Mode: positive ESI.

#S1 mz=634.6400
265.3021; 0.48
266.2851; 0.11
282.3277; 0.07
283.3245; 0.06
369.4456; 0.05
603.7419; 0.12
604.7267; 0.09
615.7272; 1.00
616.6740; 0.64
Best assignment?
Tentative composition C42H82NO2+. The selected precursor is its M+2 isotope peak. Elutes at 25.3 min.

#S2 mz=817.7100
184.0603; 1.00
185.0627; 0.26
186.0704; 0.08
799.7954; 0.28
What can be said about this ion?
Tentative composition C47H96N2O6P+. The selected precursor is its M+2 isotope peak. Elutes at 24.3 min.

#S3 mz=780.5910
361.2808; 0.21
420.3291; 1.00 C29H42NO+
421.0237; 0.02
639.5718; 0.03
762.6436; 0.14
Which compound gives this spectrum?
Tentative composition C45H83NO7P+. Likely class: Glycerophospholipids. Confidence 0.87. Elutes at 23.0 min.

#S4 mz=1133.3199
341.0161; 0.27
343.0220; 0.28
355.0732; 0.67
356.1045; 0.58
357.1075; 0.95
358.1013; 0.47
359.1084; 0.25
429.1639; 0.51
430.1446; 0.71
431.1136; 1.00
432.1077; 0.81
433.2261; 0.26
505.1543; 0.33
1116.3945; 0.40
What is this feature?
Reads as siloxane background ion. This scan alone may not settle the call. Confidence 0.93. Elutes at 25.6 min.

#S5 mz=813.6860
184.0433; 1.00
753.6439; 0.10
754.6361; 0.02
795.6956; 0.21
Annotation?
C47H94N2O6P+; most likely C47H93N2O6P as [M+H]+. No structure assigned. Confidence 0.82. Elutes at 23.5 min.

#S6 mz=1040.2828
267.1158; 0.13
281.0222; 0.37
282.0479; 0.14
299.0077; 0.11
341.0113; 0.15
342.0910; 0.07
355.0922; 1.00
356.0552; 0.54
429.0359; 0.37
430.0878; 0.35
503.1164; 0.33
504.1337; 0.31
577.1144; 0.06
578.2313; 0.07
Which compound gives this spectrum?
Reads as siloxane background ion. This scan alone may not settle the call. Confidence 0.93. Elutes at 24.9 min.

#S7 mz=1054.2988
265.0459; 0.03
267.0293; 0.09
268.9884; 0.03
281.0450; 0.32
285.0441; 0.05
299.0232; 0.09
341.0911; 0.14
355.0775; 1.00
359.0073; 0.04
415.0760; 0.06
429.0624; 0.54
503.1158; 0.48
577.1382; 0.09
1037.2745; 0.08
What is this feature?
Reads as siloxane background ion. This scan alone may not settle the call. Confidence 0.93. Elutes at 25.2 min.

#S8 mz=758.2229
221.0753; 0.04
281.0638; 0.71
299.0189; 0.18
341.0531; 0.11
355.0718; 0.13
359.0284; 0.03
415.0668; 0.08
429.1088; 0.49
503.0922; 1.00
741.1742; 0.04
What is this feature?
Reads as siloxane background ion. This scan alone may not settle the call. Confidence 0.93. Elutes at 22.8 min.

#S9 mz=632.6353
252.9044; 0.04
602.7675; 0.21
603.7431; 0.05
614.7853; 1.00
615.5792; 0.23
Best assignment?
Reads as inorganic or metal-containing ion. Confidence 0.65. Elutes at 25.2 min.

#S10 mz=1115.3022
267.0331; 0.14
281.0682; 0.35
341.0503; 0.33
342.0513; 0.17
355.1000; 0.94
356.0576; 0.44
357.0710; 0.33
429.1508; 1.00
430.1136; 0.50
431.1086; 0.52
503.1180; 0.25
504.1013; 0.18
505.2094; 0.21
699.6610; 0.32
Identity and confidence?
Reads as siloxane background ion. This scan alone may not settle the call. Confidence 0.93. Elutes at 25.3 min.

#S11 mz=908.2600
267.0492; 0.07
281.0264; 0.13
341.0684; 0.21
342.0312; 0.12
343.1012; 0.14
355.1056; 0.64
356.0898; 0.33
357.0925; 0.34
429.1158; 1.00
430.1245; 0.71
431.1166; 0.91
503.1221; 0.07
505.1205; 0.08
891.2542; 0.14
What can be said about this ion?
Reads as siloxane background ion. This scan alone may not settle the call. Confidence 0.93. Elutes at 24.1 min.

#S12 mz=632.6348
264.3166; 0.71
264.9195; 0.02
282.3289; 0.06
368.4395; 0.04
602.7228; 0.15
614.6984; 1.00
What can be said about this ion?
Reads as inorganic or metal-containing ion. Confidence 0.80. Elutes at 25.4 min.

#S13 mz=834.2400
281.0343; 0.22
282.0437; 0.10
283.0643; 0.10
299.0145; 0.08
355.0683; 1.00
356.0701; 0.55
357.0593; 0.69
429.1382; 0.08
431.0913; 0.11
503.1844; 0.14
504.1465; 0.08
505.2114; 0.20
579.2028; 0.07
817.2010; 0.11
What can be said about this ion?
Reads as siloxane background ion. This scan alone may not settle the call. Confidence 0.93. Elutes at 23.6 min.

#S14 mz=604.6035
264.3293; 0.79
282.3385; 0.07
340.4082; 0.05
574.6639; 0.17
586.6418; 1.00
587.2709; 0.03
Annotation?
Composition C40H78NO2+; not identified further. This scan alone may not settle the call. Some main peaks are unassigned, so the spectrum may be mixed. Elutes at 24.5 min.

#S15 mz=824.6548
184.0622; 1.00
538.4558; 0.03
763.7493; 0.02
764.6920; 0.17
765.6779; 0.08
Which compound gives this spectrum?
Tentative composition C48H91NO7P+. This scan alone may not settle the call. Elutes at 22.9 min.

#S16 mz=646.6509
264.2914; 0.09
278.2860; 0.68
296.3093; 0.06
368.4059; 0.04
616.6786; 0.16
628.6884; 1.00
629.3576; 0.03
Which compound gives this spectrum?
Tentative composition C43H84NO2+. Some main peaks are unassigned, so the spectrum may be mixed. Elutes at 25.5 min.

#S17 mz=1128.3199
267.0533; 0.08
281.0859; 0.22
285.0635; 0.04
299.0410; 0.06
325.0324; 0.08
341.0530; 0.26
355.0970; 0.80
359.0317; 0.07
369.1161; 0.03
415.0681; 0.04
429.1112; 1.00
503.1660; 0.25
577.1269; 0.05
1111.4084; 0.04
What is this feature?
Reads as siloxane background ion. This scan alone may not settle the call. Confidence 0.93. Elutes at 25.4 min.

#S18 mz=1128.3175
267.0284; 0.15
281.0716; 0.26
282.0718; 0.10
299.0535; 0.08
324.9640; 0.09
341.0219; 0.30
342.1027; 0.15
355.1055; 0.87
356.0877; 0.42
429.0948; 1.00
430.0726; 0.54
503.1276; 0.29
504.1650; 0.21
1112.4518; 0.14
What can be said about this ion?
Reads as siloxane background ion. This scan alone may not settle the call. Confidence 0.93. Elutes at 25.6 min.

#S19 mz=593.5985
309.3276; 0.27 C20H41N2+
310.3115; 1.00 C20H40NO+
327.3380; 0.46 C20H43N2O+
593.6003; 0.02 C38H77N2O2+ precursor
What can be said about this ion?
[M+H]+ of C38H76N2O2; probably CCCCCCCCCCCCCCCCCC(=O)NCCNC(=O)CCCCCCCCCCCCCCCCC or a near isomer. Likely class: Fatty Acyls. Confidence 0.75. Elutes at 23.9 min.
Ranked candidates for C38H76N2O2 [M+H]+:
CCCCCCCCCCCCCCCCCC(=O)NCCNC(=O)CCCCCCCCCCCCCCCCC (75%)
not listed (25%)

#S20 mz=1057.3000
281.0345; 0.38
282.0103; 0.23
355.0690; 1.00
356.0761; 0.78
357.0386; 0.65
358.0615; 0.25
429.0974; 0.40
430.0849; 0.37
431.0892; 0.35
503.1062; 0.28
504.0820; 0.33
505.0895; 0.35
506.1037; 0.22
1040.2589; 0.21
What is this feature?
Reads as siloxane background ion. This scan alone may not settle the call. Confidence 0.93. Elutes at 25.0 min.

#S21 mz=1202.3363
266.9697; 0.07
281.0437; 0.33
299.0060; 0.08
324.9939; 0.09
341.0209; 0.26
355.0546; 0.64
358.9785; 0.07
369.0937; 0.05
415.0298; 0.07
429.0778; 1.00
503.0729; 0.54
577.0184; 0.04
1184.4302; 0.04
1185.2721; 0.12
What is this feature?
Reads as siloxane background ion. This scan alone may not settle the call. Confidence 0.93. Elutes at 25.8 min.

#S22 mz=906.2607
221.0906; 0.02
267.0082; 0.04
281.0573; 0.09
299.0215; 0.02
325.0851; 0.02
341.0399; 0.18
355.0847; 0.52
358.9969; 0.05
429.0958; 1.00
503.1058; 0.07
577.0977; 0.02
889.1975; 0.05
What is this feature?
Reads as siloxane background ion. This scan alone may not settle the call. Confidence 0.93. Elutes at 24.1 min.

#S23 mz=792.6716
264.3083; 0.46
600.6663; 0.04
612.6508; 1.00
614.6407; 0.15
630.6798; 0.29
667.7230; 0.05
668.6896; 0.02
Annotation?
Composition C48H90NO7+; not identified further. This scan alone may not settle the call. Elutes at 23.4 min.

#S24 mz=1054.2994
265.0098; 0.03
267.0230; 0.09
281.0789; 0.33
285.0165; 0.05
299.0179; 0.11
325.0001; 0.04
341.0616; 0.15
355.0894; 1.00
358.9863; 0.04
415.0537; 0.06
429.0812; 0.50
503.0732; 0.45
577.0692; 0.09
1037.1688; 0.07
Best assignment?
Reads as siloxane background ion. This scan alone may not settle the call. Confidence 0.93. Elutes at 25.0 min.

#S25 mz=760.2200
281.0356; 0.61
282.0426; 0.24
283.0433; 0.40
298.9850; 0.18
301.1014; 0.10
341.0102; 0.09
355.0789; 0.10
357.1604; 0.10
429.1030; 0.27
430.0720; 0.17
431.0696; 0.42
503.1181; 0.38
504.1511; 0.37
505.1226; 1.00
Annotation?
Reads as siloxane background ion. This scan alone may not settle the call. Confidence 0.93. Elutes at 22.8 min.

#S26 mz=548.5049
97.0644; 0.04
107.0493; 1.00 C7H7O+
149.0602; 0.84 C9H9O2+
163.1125; 0.16 C11H15O+
167.0714; 0.12 C9H11O3+
205.1227; 0.06 C13H17O2+
264.2697; 0.09 C18H34N+
308.2962; 0.04
348.8165; 0.03
351.8111; 0.04
419.3554; 0.04
426.8177; 0.06
460.9521; 0.05
530.5354; 0.13
Best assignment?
[M+NH4]+ of C35H62O3; probably Irganox 1076, CCCCCCCCCCCCCCCCCCOC(=O)CCc1cc(C(C)(C)C)c(O)c(C(C)(C)C)c1 or a near isomer. Confidence 0.78. Elutes at 23.4 min.
Ranked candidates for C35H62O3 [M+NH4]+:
Irganox 1076, CCCCCCCCCCCCCCCCCCOC(=O)CCc1cc(C(C)(C)C)c(O)c(C(C)(C)C)c1 (39%)
docosyl 3-(3-tert-butyl-4-hydroxyphenyl)propanoate, CCCCCCCCCCCCCCCCCCCCCCOC(=O)CCc1ccc(O)c(C(C)(C)C)c1 (13%)
hexacosyl 3-(4-hydroxyphenyl)propanoate, CCCCCCCCCCCCCCCCCCCCCCCCCCOC(=O)CCc1ccc(O)cc1 (7%)
CCCCCCCCCCCCCCC(CCC)OC(=O)CCc1cc(C(C)(C)C)c(O)c(C(C)(C)C)c1 (4%)
CCCCCCCCCCCC(CCCCCC)OC(=O)CCc1cc(C(C)(C)C)c(O)c(C(C)(C)C)c1 (4%)
not listed (33%)

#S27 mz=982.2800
281.0729; 0.70
282.1826; 0.28 C16H26O4+•
283.0337; 0.21 C11H9NO8+•
341.1024; 0.26 C19H17O6+
355.1066; 0.51 C19H17NO6+•
356.1249; 0.16 C20H20O6+•
357.0907; 0.21
429.1142; 1.00 C29H17O4+
430.1471; 0.58
431.0906; 0.65
503.1734; 0.58
504.1739; 0.43
505.1572; 0.80
965.4362; 0.19
What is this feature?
Tentative composition C43H52NO25+. This scan alone may not settle the call. Confidence 0.66. Elutes at 24.7 min.

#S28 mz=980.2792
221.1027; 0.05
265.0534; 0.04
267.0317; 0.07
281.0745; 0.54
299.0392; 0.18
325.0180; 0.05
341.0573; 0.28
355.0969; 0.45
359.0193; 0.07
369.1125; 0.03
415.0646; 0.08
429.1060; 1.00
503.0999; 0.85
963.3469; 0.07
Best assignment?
Reads as siloxane background ion. This scan alone may not settle the call. Confidence 0.93. Elutes at 24.6 min.

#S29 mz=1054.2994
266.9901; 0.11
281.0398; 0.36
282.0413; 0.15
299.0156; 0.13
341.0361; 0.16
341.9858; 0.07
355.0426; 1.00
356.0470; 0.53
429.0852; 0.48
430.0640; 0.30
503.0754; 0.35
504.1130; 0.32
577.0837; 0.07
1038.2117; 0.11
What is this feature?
Reads as siloxane background ion. This scan alone may not settle the call. Confidence 0.93. Elutes at 25.0 min.

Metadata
Sample origin: Homo sapiens
Mass spectrometer: LTQ Velos ETD
Study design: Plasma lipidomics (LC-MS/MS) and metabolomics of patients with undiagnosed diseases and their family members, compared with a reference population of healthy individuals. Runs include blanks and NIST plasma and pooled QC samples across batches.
Method: LC-MS/MS lipidomics, positive mode
Material: blood plasma
Title: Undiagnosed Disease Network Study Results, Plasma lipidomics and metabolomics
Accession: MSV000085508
